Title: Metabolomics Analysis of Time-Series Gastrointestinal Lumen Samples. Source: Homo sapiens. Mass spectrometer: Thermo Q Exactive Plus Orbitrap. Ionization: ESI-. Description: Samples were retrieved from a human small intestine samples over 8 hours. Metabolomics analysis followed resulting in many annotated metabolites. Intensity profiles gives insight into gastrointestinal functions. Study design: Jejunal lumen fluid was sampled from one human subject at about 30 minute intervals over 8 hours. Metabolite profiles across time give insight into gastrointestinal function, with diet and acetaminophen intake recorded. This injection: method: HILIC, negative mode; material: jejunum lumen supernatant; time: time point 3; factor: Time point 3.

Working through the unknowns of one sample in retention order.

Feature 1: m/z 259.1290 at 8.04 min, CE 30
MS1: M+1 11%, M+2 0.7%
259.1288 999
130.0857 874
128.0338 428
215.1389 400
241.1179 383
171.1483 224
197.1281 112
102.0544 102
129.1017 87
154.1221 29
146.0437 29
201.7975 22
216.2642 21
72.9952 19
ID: [M-H]- of C11H20N2O5; a weak lead is Leu-Glu, CC(C)CC(N)C(=O)NC(CCC(=O)O)C(=O)O or something close to it. Class: Carboxylic acids and derivatives. Confidence 0.69.
Peaks:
- m/z 102.0544 C4H8NO2- loss of C7H11NO3
- m/z 128.0338 C5H6NO3- loss of C6H13NO2
- m/z 129.1017 C6H13N2O- loss of C5H6O4
- m/z 130.0857 C6H12NO2- loss of C5H7NO3
- m/z 171.1483 C9H19N2O- loss of C2O4
- m/z 197.1281 C10H17N2O2- loss of CH2O3
- m/z 215.1389 C10H19N2O3- loss of CO2
- m/z 241.1179 C11H17N2O4- loss of H2O
- m/z 259.1288 precursor
Structure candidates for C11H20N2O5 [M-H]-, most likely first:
- Leu-Glu, CC(C)CC(N)C(=O)NC(CCC(=O)O)C(=O)O (0.10)
- Isoleucylglutamate, CCC(C)C(N)C(=O)NC(CCC(=O)O)C(=O)O (0.07)
- other (0.83)

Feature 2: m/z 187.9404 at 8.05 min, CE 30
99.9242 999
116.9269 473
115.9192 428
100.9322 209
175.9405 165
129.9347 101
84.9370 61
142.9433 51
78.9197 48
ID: Likely inorganic or metal-containing ion. Confidence 0.80.

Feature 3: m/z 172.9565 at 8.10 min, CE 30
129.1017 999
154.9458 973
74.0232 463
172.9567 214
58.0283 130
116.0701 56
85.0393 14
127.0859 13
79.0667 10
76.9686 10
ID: Likely inorganic or metal-containing ion. This scan alone may not settle the call. Confidence 0.77. The spectrum may be mixed.

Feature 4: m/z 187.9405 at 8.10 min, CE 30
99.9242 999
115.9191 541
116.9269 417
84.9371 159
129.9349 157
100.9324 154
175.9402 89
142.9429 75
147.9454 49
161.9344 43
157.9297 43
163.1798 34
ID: Likely inorganic or metal-containing ion. Confidence 0.80.

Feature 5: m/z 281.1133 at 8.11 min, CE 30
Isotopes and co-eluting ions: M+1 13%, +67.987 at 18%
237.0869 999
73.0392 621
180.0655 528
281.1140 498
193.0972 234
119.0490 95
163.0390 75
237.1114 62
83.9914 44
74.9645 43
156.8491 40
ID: [M-H]- of C13H18N2O5; probably Thr-Tyr, CC(O)C(N)C(=O)NC(Cc1ccc(O)cc1)C(=O)O or a near isomer. Confidence 0.73.
Peaks:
- m/z 73.0392 C2H5N2O-
- m/z 119.0490 C8H7O- loss of C5H10N2O4
- m/z 163.0390 C9H7O3- loss of C4H10N2O2
- m/z 180.0655 C9H10NO3- loss of C4H7NO2
- m/z 193.0972 C10H13N2O2- loss of C3H4O3
- m/z 237.0869 C11H13N2O4- loss of C2H4O
- m/z 281.1140 precursor
Structure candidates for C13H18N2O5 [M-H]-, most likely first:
- Thr-Tyr, CC(O)C(N)C(=O)NC(Cc1ccc(O)cc1)C(=O)O (0.73)
- other (0.27)

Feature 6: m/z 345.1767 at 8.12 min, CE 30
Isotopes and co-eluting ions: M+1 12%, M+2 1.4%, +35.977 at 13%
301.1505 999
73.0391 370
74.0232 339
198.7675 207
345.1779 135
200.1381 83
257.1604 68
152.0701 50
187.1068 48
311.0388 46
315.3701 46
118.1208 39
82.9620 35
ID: Likely formula C14H26N4O6 ([M-H]-, ion C14H25N4O6-).

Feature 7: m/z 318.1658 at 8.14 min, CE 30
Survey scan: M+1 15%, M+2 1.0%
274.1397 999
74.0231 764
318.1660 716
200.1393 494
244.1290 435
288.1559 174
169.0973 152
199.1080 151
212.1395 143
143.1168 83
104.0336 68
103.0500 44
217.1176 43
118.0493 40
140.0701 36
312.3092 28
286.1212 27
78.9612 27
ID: Composition C13H24N3O6-; not identified further. Class: Polypeptides. Confidence 1.00.
Peaks:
- m/z 74.0231 C2H4NO2-
- m/z 103.0500 C3H7N2O2-
- m/z 104.0336 C3H6NO3-
- m/z 143.1168 C7H15N2O- loss of C6H9NO5
- m/z 169.0973 C8H13N2O2- loss of C5H11NO4
- m/z 199.1080 C9H15N2O3- loss of C4H9NO3
- m/z 200.1393 C9H18N3O2- loss of C4H6O4
- m/z 217.1176 C9H17N2O4- loss of C4H7NO2
- m/z 318.1660 precursor

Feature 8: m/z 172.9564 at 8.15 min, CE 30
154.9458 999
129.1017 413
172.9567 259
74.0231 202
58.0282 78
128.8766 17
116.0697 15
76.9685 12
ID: Likely inorganic or metal-containing ion. This scan alone may not settle the call. Confidence 0.78. The spectrum may be mixed.

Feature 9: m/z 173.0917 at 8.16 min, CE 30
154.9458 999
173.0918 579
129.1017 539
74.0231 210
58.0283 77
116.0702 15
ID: Composition C7H13N2O3-; not identified further. The spectrum may be mixed.

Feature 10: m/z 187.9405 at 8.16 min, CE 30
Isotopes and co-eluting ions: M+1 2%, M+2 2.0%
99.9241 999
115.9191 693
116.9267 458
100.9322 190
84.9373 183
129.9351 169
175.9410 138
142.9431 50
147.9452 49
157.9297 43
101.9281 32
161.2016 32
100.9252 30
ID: Likely inorganic or metal-containing ion. Confidence 0.80.

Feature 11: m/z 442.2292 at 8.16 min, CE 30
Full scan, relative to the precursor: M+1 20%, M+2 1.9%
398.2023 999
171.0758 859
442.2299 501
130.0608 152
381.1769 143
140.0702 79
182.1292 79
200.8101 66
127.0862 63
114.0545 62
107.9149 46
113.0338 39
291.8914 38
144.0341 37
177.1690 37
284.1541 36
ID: Tentative composition C19H32N5O7-. Confidence 0.51.
Peaks:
- m/z 114.0545 C5H8NO2-
- m/z 127.0862 C6H11N2O-
- m/z 130.0608 C4H8N3O2-
- m/z 140.0702 C7H10NO2-
- m/z 171.0758 C7H11N2O3-
- m/z 381.1769 C17H25N4O6- loss of C2H7NO
- m/z 398.2023 C17H28N5O6- loss of C2H4O
- m/z 442.2299 precursor

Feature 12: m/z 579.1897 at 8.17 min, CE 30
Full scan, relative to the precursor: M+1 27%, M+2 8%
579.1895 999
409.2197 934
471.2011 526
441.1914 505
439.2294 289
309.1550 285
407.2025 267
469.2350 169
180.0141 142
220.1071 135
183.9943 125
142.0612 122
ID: Formula candidates: C29H31N4O7S- (93% of fragment height).

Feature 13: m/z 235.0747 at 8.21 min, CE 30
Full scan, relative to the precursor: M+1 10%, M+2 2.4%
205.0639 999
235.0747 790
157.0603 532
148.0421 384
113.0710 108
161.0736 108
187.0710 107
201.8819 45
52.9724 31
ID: [M-H]- of C8H16N2O4S; a weak lead is Serylmethionine, CSCCC(NC(=O)C(N)CO)C(=O)O or something close to it. Class: Carboxylic acids and derivatives. Confidence 0.70.
Peaks:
- m/z 113.0710 C5H9N2O- loss of C3H6O3S
- m/z 148.0421 C5H10NO2S- loss of C3H5NO2
- m/z 157.0603 C6H9N2O3- loss of C2H6OS
- m/z 161.0736 C6H13N2OS- loss of C2H2O3
- m/z 187.0710 C7H11N2O4- loss of CH4S
- m/z 205.0639 C7H13N2O3S- loss of CH2O
- m/z 235.0747 precursor
Structure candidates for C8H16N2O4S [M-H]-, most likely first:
- Serylmethionine, CSCCC(NC(=O)C(N)CO)C(=O)O (0.70)
- other (0.30)

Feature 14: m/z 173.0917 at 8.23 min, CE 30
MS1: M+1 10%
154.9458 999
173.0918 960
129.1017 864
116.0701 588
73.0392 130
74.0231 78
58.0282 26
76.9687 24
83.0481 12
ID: Tentative composition C7H13N2O3-. Confidence 0.83.
Peaks:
- m/z 73.0392 C2H5N2O- loss of C5H8O2
- m/z 74.0231 C2H4NO2- loss of C5H9NO
- m/z 116.0701 C5H10NO2- loss of C2H3NO
- m/z 129.1017 C6H13N2O- loss of CO2
- m/z 173.0918 precursor

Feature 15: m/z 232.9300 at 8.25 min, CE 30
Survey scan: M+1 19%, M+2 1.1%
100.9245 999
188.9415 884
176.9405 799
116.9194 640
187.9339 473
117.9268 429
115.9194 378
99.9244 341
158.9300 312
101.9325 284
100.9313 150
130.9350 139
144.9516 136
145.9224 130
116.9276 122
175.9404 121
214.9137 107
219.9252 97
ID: Likely inorganic or metal-containing ion. Confidence 0.80.

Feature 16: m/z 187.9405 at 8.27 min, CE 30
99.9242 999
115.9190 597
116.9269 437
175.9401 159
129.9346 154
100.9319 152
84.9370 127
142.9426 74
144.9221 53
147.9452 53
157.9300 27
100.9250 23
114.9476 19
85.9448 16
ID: Likely inorganic or metal-containing ion. Confidence 0.80.

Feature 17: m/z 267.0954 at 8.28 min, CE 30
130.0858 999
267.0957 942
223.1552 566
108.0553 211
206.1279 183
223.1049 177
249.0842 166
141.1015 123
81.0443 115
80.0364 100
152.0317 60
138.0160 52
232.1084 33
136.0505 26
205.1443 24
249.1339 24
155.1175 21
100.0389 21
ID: [M+Na-2H]- of C10H18N2O5; probably Val-Glu, CC(C)C(N)C(=O)NC(CCC(=O)O)C(=O)O or a near isomer. This ion alone may not settle the call. Confidence 0.77. The spectrum may be mixed.
Peaks:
- m/z 80.0364 C4H4N2-•
- m/z 81.0443 C4H5N2- loss of C6H11NaO5
- m/z 130.0858 C6H12NO2- loss of C4H4NNaO3
- m/z 138.0160 C4H5NNaO3- loss of C6H11NO2
- m/z 141.1015 C7H13N2O- loss of C3H3NaO4
- m/z 152.0317 C5H7NNaO3- loss of C5H9NO2
- m/z 223.1049 C9H16N2NaO3- loss of CO2
- m/z 249.0842 C10H14N2NaO4- loss of H2O
- m/z 267.0957 precursor

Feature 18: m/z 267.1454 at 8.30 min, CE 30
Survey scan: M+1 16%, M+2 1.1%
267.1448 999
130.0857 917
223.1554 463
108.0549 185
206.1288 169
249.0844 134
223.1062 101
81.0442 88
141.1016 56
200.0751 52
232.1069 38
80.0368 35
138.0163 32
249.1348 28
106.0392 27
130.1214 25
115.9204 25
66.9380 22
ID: [M-H]- of C12H20N4O3; a weak lead is Histidinyl-Isoleucine, CCC(C)C(NC(=O)C(N)Cc1c[nH]cn1)C(=O)O or something close to it. Confidence 0.58.
Peaks:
- m/z 81.0442 C4H5N2- loss of C8H14N2O3
- m/z 108.0549 C5H6N3- loss of C7H13NO3
- m/z 130.0857 C6H12NO2- loss of C6H7N3O
- m/z 141.1016 C7H13N2O- loss of C5H6N2O2
- m/z 206.1288 C11H16N3O- loss of CH3NO2
- m/z 223.1062 C11H15N2O3- loss of CH4N2
- m/z 223.1554 C11H19N4O- loss of CO2
- m/z 232.1069 C12H14N3O2- loss of H2O + NH3
- m/z 267.1448 precursor
Structure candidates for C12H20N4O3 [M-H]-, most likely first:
- Histidinyl-Leucine, CC(C)CC(NC(=O)C(N)Cc1c[nH]cn1)C(=O)O (0.11)
- Histidinyl-Isoleucine, CCC(C)C(NC(=O)C(N)Cc1c[nH]cn1)C(=O)O (0.08)
- other (0.81)

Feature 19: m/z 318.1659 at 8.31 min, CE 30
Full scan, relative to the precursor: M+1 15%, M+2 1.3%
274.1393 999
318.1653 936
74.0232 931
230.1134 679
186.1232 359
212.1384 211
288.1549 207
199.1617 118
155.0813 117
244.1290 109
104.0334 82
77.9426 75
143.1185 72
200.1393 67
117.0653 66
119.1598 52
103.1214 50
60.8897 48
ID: Composition C13H24N3O6-; not identified further. Confidence 0.99.
Peaks:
- m/z 74.0232 C2H4NO2-
- m/z 104.0334 C3H6NO3-
- m/z 117.0653 C4H9N2O2-
- m/z 143.1185 C7H15N2O- loss of C6H9NO5
- m/z 155.0813 C7H11N2O2- loss of C6H13NO4
- m/z 186.1232 C8H16N3O2- loss of C5H8O4
- m/z 200.1393 C9H18N3O2- loss of C4H6O4
- m/z 212.1384 C10H18N3O2- loss of C3H6O4
- m/z 288.1549 C12H22N3O5- loss of CH2O
- m/z 318.1653 precursor

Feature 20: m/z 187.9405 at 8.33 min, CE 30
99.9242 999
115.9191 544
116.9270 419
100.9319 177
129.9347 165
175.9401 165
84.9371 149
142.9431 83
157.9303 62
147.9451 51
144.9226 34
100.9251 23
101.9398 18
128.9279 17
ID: Likely inorganic or metal-containing ion. Confidence 0.80.

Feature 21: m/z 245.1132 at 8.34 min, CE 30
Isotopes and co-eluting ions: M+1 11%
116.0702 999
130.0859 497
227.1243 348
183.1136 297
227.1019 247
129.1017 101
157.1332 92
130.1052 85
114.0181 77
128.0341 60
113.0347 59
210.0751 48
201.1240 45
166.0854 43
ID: Likely formula C10H18N2O5 ([M-H]-, ion C10H17N2O5-). Class: Carboxylic acids and derivatives. This scan alone may not settle the call. Confidence 0.93.
Peaks:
- m/z 113.0347 C4H5N2O2- loss of C6H12O3
- m/z 114.0181 C4H4NO3- loss of C6H13NO2
- m/z 116.0702 C5H10NO2- loss of C5H7NO3
- m/z 128.0341 C5H6NO3- loss of C5H11NO2
- m/z 129.1017 C6H13N2O- loss of C4H4O4
- m/z 130.0859 C6H12NO2- loss of C4H5NO3
- m/z 157.1332 C8H17N2O- loss of C2O4
- m/z 166.0854 C9H12NO2- loss of CH5NO3
- m/z 210.0751 C10H12NO4- loss of H2O + NH3
- m/z 227.1019 C10H15N2O4- loss of H2O
Structure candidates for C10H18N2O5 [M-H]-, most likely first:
- Ile-Asp, CCC(C)C(N)C(=O)NC(CC(=O)O)C(=O)O (0.23)
- Leu-Asp, CC(C)CC(N)C(=O)NC(CC(=O)O)C(=O)O (0.18)
- other (0.59)

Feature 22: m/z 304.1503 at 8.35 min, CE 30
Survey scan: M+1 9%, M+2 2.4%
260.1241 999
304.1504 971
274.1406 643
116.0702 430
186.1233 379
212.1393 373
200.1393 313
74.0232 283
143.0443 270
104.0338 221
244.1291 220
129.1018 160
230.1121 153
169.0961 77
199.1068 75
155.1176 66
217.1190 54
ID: Composition C12H22N3O6-; not identified further. Class: Polypeptides. Confidence 1.00.
Peaks:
- m/z 74.0232 C2H4NO2-
- m/z 104.0338 C3H6NO3-
- m/z 116.0702 C5H10NO2- loss of C7H12N2O4
- m/z 129.1018 C6H13N2O- loss of C6H9NO5
- m/z 143.0443 C5H7N2O3- loss of C7H15NO3
- m/z 155.1176 C8H15N2O- loss of C4H7NO5
- m/z 169.0961 C8H13N2O2- loss of C4H9NO4
- m/z 186.1233 C8H16N3O2- loss of C4H6O4
- m/z 199.1068 C9H15N2O3- loss of C3H7NO3
- m/z 200.1393 C9H18N3O2- loss of C3H4O4
- m/z 212.1393 C10H18N3O2- loss of C2H4O4
- m/z 230.1121 C9H16N3O4- loss of C3H6O2
- m/z 304.1504 precursor

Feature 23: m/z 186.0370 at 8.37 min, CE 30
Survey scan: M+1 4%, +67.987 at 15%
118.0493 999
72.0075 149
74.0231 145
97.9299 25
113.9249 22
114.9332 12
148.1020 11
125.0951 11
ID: Likely formula C4H9NO3 ([M-H+HCOONa]-, ion C5H9NNaO5-). This ion alone may not settle the call. Confidence 0.85.
Peaks:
- m/z 72.0075 C2H2NO2- loss of C3H7NaO3
- m/z 74.0231 C2H4NO2- loss of C3H5NaO3
- m/z 118.0493 C4H8NO3- loss of CHNaO2

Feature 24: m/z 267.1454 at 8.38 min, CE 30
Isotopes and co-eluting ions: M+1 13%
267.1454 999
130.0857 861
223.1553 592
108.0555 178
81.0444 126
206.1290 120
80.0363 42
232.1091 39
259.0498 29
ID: [M-H]- of C12H20N4O3; a weak lead is Histidinyl-Isoleucine, CCC(C)C(NC(=O)C(N)Cc1c[nH]cn1)C(=O)O or something close to it. Class: Carboxylic acids and derivatives. Confidence 0.58.
Peaks:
- m/z 81.0444 C4H5N2- loss of C8H14N2O3
- m/z 108.0555 C5H6N3- loss of C7H13NO3
- m/z 130.0857 C6H12NO2- loss of C6H7N3O
- m/z 206.1290 C11H16N3O- loss of CH3NO2
- m/z 223.1553 C11H19N4O- loss of CO2
- m/z 267.1454 precursor
Structure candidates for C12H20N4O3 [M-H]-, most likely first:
- Histidinyl-Leucine, CC(C)CC(NC(=O)C(N)Cc1c[nH]cn1)C(=O)O (0.11)
- Histidinyl-Isoleucine, CCC(C)C(NC(=O)C(N)Cc1c[nH]cn1)C(=O)O (0.08)
- other (0.81)

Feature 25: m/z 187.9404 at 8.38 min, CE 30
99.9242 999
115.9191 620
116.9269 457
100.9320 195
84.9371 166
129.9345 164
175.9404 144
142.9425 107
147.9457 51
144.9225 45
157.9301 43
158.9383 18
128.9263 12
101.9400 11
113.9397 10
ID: Likely inorganic or metal-containing ion. Confidence 0.80.
